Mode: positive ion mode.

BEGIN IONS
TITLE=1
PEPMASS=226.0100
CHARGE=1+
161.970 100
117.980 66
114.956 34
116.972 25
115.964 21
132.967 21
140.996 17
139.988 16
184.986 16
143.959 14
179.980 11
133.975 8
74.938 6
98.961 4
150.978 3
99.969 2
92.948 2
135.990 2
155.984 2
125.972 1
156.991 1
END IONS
Reads as inorganic or metal-containing ion. Eluted at 412 s.

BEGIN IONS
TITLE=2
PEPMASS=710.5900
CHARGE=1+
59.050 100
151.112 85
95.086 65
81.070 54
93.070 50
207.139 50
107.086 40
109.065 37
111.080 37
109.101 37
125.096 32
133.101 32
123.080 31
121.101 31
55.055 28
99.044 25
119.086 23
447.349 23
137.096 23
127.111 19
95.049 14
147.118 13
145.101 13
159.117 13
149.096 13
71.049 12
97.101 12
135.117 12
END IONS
Tentative formulas, best first: C42H80NO7+ (96% of fragment height). Fragments with one fitting formula: 151.112 C10H15O+, 95.086 C7H11+, 59.050 C3H7O+. Eluted at 407 s.

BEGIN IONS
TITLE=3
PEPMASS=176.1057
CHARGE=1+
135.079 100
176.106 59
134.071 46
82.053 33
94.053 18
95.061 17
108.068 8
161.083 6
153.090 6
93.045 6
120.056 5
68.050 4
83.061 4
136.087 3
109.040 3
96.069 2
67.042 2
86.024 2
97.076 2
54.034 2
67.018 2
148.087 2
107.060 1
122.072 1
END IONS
Unassigned. Eluted at 405 s.

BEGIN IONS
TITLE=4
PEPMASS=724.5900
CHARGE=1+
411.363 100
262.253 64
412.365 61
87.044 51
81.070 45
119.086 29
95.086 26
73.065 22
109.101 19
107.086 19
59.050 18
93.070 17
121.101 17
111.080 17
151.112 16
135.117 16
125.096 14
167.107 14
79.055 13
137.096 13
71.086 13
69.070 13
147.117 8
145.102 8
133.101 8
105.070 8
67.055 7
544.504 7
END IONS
Fragments with one fitting formula: 119.086 C9H11+, 87.044 C4H7O2+, 81.070 C6H9+. Eluted at 408 s.

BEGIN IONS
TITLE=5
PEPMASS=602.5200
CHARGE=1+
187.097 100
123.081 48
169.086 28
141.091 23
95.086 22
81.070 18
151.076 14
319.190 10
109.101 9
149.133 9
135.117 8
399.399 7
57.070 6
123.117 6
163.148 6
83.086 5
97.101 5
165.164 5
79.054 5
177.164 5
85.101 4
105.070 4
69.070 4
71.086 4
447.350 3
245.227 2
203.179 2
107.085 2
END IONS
Fragments with one fitting formula: 109.101 C8H13+, 95.086 C7H11+, 81.070 C6H9+. Eluted at 409 s.

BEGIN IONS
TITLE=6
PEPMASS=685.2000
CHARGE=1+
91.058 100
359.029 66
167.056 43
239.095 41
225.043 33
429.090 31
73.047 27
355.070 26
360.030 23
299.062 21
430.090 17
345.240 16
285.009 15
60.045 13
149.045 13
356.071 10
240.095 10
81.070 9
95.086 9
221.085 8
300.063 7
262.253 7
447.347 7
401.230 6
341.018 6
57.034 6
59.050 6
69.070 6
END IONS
Fragments with one fitting formula: 95.086 C7H11+, 81.070 C6H9+, 60.045 C2H6NO+. Eluted at 409 s.

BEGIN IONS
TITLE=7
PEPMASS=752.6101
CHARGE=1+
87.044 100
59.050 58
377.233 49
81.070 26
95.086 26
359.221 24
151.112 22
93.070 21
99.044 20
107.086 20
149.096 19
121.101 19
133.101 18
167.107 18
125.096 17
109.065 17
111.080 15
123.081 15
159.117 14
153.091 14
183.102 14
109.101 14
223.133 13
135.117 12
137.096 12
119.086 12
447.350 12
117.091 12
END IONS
Fragments with one fitting formula: 87.044 C4H7O2+, 81.070 C6H9+, 59.050 C3H7O+. Eluted at 409 s.

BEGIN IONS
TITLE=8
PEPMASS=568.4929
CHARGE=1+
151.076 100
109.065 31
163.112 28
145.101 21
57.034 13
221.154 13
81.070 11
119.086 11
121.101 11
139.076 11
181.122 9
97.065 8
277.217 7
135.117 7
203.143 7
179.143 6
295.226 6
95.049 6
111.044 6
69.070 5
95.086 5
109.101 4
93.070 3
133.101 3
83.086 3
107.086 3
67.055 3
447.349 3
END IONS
Tentative formulas, best first: C34H66NO5+ (100% of fragment height). Top candidate: [M+NH4]+ of C34H62O5. Under C34H66NO5+: assigned ions: 151.076 C9H11O2+, 109.065 C7H9O+. Eluted at 409 s.

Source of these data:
Source: Homo sapiens
Instrument: Q Exactive
Preparation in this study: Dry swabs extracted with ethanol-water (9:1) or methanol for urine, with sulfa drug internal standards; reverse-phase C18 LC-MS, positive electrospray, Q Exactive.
Method: C18 positive ESI, Q Exactive
Clinical group: healthy
Material: arm skin
Extract: ethanol-water (9:1)
Project: Amerindians UrbanizationGradient
Accession: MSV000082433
